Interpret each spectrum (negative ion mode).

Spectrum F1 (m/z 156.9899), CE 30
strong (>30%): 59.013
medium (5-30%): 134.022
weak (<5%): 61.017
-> Mass differences fit H3PO4 to 59.013. No confident formula. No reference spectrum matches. The spectrum may be mixed. Elutes at 172 s.

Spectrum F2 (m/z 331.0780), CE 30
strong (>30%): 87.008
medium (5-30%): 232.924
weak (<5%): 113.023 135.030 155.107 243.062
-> Formula candidates: C10H20O10P- 0.21; C13H19N2O4S2- 0.09. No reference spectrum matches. Elutes at 197 s.

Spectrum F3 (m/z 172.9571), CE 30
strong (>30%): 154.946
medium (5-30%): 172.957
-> Reads as inorganic or metal-containing ion. Confidence 0.80. Elutes at 205 s.

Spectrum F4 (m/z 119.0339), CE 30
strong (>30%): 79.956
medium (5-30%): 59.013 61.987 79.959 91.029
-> Mass differences fit C2H4O2 to 59.013. No confident formula. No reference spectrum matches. Elutes at 220 s.

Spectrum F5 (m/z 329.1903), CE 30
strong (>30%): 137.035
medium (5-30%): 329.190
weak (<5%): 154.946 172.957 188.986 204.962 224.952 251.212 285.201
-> Formula candidates: C16H29N2O3S- 0.45. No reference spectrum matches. Elutes at 230 s.

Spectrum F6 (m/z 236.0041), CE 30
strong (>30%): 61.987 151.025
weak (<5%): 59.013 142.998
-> Formula candidates: C7H10NO4S2- 0.28. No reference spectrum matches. Elutes at 241 s.

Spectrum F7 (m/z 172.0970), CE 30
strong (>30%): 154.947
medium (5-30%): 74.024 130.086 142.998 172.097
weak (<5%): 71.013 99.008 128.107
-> C8H14NO3-; most likely C8H15NO3 as [M-H]-. No structure assigned. Some main peaks are unassigned, so the spectrum may be mixed. Elutes at 255 s.

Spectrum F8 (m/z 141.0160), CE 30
strong (>30%): 59.013 [C2H3O2- (loss of C2H3NaO2)] 141.020
weak (<5%): 75.012 85.885 89.032 104.861 112.987 121.110
-> Best ion formula, uncertain: C4H6NaO4-. This ion alone may not settle the call. Confidence 0.60. Elutes at 276 s.

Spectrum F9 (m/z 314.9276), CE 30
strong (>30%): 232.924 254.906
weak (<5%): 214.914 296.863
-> Reads as inorganic or metal-containing ion. Confidence 0.80. Elutes at 293 s.

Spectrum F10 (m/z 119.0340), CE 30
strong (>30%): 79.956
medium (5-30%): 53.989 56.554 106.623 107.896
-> Best ion formula, uncertain: C4H7O4-. A better scan would help confirm this. Some main peaks are unassigned, so the spectrum may be mixed. Elutes at 299 s.

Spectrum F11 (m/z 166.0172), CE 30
strong (>30%): 166.017 [C4H8NO4S- (precursor)]
weak (<5%): 79.956 80.964 [HO3S- (loss of C4H7NO)] 102.055 [C4H8NO2- (loss of O2S)] 106.980 [C2H3O3S- (loss of C2H5NO)] 124.006 [C2H6NO3S- taurine]
-> [M-H]- of C4H9NO4S, probably N-Acetyltaurine, CC(=O)NCCS(=O)(=O)O. Class: Organic sulfonic acids and derivatives. Confidence 0.75. Elutes at 312 s.
Structure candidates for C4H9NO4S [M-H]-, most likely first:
N-Acetyltaurine, CC(=O)NCCS(=O)(=O)O, p=75%
other, p=25%

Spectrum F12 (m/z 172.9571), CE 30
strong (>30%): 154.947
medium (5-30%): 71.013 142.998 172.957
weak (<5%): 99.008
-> Reads as inorganic or metal-containing ion. Confidence 0.80. Elutes at 313 s.

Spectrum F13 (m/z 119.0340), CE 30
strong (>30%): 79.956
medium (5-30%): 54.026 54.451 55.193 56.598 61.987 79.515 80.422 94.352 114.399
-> Best ion formula, uncertain: C4H7O4-. A better scan would help confirm this. Some main peaks are unassigned, so the spectrum may be mixed. Elutes at 335 s.

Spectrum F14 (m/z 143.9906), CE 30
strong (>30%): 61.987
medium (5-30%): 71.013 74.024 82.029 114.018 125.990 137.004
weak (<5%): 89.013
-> No confident formula. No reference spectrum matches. Elutes at 336 s.

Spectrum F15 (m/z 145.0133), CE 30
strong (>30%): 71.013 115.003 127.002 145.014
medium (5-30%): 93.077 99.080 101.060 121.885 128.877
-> Mass differences fit H2O to 127.002, CH2O to 115.003, C2H2O3 to 71.013. Formula candidates: C5H5O5- 0.95. Assuming C5H5O5-: main product ions: 127.002 C5H3O4-, 115.003 C4H3O4-, 71.013 C3H3O2-. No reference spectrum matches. Elutes at 349 s.

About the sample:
Organism: Mus musculus
Mass spectrometer: Thermo Q Exactive HF-X Orbitrap
Treatment: fed (control)
Extract: acetonitrile/methanol/water 4/4/2
Genotype: wild type
Method: HILIC negative mode
Material: Liver
Run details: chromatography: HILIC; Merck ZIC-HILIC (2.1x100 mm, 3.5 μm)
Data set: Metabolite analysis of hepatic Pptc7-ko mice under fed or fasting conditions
